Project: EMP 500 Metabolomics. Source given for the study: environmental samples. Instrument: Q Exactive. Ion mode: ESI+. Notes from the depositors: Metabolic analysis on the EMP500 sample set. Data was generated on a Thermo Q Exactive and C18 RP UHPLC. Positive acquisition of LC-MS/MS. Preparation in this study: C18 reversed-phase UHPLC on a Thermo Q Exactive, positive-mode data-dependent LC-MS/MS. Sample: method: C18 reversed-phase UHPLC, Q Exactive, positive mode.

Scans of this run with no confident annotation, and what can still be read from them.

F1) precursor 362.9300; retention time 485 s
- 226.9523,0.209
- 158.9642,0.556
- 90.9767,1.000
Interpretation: Likely salt cluster ion: C2H9O10SNa6+.

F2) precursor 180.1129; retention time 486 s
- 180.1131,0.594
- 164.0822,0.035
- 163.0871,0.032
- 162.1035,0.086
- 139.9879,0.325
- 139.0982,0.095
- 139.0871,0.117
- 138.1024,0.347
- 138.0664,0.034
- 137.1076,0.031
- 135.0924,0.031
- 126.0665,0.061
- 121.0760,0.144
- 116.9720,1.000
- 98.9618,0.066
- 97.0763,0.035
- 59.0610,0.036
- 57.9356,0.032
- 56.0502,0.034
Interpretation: C9H14N3O+; most likely C9H13N3O as [M+H]+. No structure assigned.

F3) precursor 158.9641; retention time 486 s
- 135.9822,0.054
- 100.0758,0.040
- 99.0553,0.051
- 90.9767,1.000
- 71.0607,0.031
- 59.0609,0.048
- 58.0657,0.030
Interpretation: Reads as inorganic or metal-containing ion. A better scan would help confirm this.

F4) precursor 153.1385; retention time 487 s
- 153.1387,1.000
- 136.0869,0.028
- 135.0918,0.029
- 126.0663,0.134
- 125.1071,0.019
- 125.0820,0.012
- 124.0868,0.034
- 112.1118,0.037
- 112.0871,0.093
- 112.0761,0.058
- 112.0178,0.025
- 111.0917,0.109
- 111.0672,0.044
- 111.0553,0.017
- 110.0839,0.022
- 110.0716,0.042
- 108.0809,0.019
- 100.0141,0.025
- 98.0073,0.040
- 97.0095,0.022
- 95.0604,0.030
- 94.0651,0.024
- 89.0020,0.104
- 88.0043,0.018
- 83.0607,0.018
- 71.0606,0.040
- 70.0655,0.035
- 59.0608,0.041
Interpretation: Tentative composition C9H17N2+.

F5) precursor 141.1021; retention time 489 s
- 141.1023,0.424 (precursor)
- 118.9676,0.061
- 116.9720,0.095
- 101.0710,0.104 (C4H9N2O+ (loss of C3H4))
- 100.0947,0.030
- 100.0758,0.125 (C5H10NO+ (loss of C2H3N))
- 99.0917,1.000 (C5H11N2+ (loss of C2H2O))
- 99.0554,0.289 (C4H7N2O+ (loss of C3H6))
- 98.0965,0.035
- 83.0493,0.075 (C5H7O+ (loss of C2H6N2))
- 82.0653,0.313 (C5H8N+ (loss of C2H5NO))
- 60.0449,0.047 (C2H6NO+ (loss of C5H7N))
- 59.0608,0.376 (C2H7N2+ (loss of C5H6O))
- 58.0656,0.208 (C3H8N+ (loss of C4H5NO))
- 56.0500,0.048 (C3H6N+ (loss of C4H7NO))
- 55.0547,0.047 (C4H7+ (loss of C3H6N2O))
Interpretation: C7H13N2O+; most likely C7H12N2O as [M+H]+. No structure assigned.

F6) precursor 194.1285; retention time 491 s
- 194.1308,0.630 (precursor)
- 177.1027,0.083 (C10H13N2O+ (loss of NH3))
- 176.1181,0.103 (C10H14N3+ (loss of H2O))
- 176.0820,0.173
- 153.1383,0.073
- 153.1138,0.087
- 153.1023,0.150 (C8H13N2O+ (loss of C2H3N))
- 152.1437,0.099
- 152.1181,0.523 (C8H14N3+ (loss of C2H2O))
- 152.0820,0.151 (C7H10N3O+ (loss of C3H6))
- 151.1224,0.110 (C9H15N2+ (loss of HNCO))
- 151.0982,0.073
- 151.0867,0.173 (C8H11N2O+ (loss of C2H5N))
- 149.1078,0.065 (C9H13N2+ (loss of CH3NO))
- 136.0871,0.151 (C7H10N3+ (loss of C3H6O))
- 136.0759,0.074 (C8H10NO+ (loss of C2H6N2))
- 135.1167,0.160
- 135.0917,0.399 (C8H11N2+ (loss of C2H5NO))
- 135.0443,1.000
- 124.0874,0.128 (C6H10N3+ (loss of C4H6O))
- 111.0919,0.194 (C6H11N2+ (loss of C4H5NO))
- 110.0967,0.064 (C7H12N+ (loss of C3H4N2O))
- 109.0762,0.068 (C6H9N2+ (loss of C4H7NO))
- 93.0699,0.091 (C7H9+)
- 70.0655,0.123 (C4H8N+)
- 60.0449,0.086 (C2H6NO+)
- 59.0609,0.138 (C2H7N2+)
- 58.0656,0.324 (C3H8N+)
Interpretation: C10H16N3O+; most likely C10H15N3O as [M+H]+. No structure assigned.

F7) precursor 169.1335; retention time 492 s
- 169.1334,1.000 (precursor)
- 150.1025,0.097
- 128.1433,0.102
- 128.1071,0.147 (C7H14NO+ (loss of C2H3N))
- 128.0816,0.110
- 127.1230,0.760 (C7H15N2+ (loss of C2H2O))
- 127.0977,0.155
- 127.0865,0.224 (C6H11N2O+ (loss of C3H6))
- 126.1026,0.570
- 126.0771,0.105
- 111.0916,0.434 (C6H11N2+ (loss of C3H6O))
- 111.0803,0.110 (C7H11O+ (loss of C2H6N2))
- 110.0965,0.732 (C7H12N+ (loss of C2H5NO))
- 110.0796,0.093
- 110.0601,0.140 (C6H8NO+ (loss of C3H9N))
- 109.0761,0.732 (C6H9N2+ (loss of C3H8O))
- 97.0760,0.104 (C5H9N2+ (loss of C4H8O))
- 86.0965,0.288 (C5H12N+ (loss of C4H5NO))
- 86.0602,0.115 (C4H8NO+ (loss of C5H9N))
- 85.0761,0.200 (C4H9N2+ (loss of C5H8O))
- 84.0809,0.105 (C5H10N+ (loss of C4H7NO))
- 84.0558,0.249
- 83.0605,0.197 (C4H7N2+ (loss of C5H10O))
- 70.0655,0.251 (C4H8N+ (loss of C5H9NO))
- 69.0702,0.286 (C5H9+)
- 68.0498,0.191 (C4H6N+)
- 60.0449,0.104 (C2H6NO+)
- 59.0608,0.751 (C2H7N2+)
Interpretation: C9H17N2O+; most likely C9H16N2O as [M+H]+. No structure assigned.

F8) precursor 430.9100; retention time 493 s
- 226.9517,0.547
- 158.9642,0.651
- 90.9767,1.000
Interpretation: Reads as inorganic or metal-containing ion.

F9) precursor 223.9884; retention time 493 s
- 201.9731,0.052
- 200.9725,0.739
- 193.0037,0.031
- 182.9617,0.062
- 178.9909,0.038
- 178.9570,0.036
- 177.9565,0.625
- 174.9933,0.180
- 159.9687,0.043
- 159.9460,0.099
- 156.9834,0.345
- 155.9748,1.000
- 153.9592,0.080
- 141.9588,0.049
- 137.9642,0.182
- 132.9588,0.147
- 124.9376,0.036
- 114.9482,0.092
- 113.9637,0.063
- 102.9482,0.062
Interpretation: Reads as inorganic or metal-containing ion.

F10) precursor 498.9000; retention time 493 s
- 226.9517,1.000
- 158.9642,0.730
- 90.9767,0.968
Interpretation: Likely salt cluster ion: C7H3O10F6Na6+.

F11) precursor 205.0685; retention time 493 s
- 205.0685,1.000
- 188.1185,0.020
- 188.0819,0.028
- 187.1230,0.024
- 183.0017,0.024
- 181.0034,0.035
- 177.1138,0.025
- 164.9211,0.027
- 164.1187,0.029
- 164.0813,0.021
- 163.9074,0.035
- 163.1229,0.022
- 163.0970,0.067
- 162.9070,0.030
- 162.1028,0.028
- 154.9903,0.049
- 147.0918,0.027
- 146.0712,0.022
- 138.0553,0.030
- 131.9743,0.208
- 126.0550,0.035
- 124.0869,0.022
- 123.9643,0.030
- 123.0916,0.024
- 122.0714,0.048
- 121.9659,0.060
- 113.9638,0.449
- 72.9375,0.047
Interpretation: Low-mass fragments fit 138.0553 C7H8NO2+.

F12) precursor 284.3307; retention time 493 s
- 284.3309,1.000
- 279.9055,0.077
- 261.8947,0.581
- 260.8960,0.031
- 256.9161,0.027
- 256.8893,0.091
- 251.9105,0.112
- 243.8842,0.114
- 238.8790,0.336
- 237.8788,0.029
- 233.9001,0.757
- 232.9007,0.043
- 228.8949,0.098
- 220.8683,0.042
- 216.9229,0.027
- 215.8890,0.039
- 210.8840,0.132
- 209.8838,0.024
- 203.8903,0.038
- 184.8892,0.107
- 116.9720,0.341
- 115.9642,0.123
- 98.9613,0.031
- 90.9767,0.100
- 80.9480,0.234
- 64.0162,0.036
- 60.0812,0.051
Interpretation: Reads as inorganic or metal-containing ion.

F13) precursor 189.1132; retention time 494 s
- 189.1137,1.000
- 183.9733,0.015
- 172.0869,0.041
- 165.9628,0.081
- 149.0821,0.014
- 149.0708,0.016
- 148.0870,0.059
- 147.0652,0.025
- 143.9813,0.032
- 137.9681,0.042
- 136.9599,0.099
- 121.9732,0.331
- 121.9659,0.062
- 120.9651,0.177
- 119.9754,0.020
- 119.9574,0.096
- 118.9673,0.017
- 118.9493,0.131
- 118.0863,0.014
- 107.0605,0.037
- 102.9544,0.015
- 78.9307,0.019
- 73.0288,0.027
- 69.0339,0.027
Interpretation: The ion is C10H13N4+. A better scan would help confirm this.

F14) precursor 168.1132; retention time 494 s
- 168.1131,0.490 (precursor)
- 151.0873,0.128 (C8H11N2O+ (loss of NH3))
- 150.1024,0.109 (C8H12N3+ (loss of H2O))
- 150.0662,0.297
- 144.9830,0.127
- 140.9513,0.135
- 135.9703,0.132
- 127.0870,0.115 (C6H11N2O+ (loss of C2H3N))
- 126.9723,0.282
- 126.1024,0.176 (C6H12N3+ (loss of C2H2O))
- 126.0778,0.197
- 126.0667,0.080 (C5H8N3O+ (loss of C3H6))
- 125.1078,0.077 (C7H13N2+ (loss of HNCO))
- 125.0910,0.233
- 125.0827,0.192
- 125.0715,0.107 (C6H9N2O+ (loss of C2H5N))
- 124.0870,0.813 (C6H10N3+ (loss of C2H4O))
- 118.9675,0.150
- 117.9596,0.306
- 110.0598,0.090 (C6H8NO+ (loss of C2H6N2))
- 109.0761,1.000 (C6H9N2+ (loss of C2H5NO))
- 104.9523,0.089
- 86.0602,0.093 (C4H8NO+ (loss of C4H6N2))
- 85.9458,0.074
- 84.9599,0.133
- 84.0813,0.075 (C5H10N+ (loss of C3H4N2O))
- 83.0609,0.080 (C4H7N2+ (loss of C4H7NO))
- 59.0608,0.174 (C2H7N2+)
Interpretation: C8H14N3O+; most likely C8H13N3O as [M+H]+. No structure assigned.
Chance of each structure for C8H13N3O [M+H]+: CC(=O)N(C)CCc1c[nH]cn1 (in silico) (0.15); none of these (0.85)

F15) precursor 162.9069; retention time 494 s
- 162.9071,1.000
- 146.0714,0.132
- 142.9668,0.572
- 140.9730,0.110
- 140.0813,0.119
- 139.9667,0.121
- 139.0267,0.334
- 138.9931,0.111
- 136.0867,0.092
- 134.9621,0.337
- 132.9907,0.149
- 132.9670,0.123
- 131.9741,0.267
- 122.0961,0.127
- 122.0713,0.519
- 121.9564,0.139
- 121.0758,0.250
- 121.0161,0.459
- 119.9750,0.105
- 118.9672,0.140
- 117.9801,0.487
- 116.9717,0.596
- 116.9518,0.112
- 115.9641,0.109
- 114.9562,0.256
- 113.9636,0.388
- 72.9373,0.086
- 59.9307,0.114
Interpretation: Reads as inorganic or metal-containing ion.
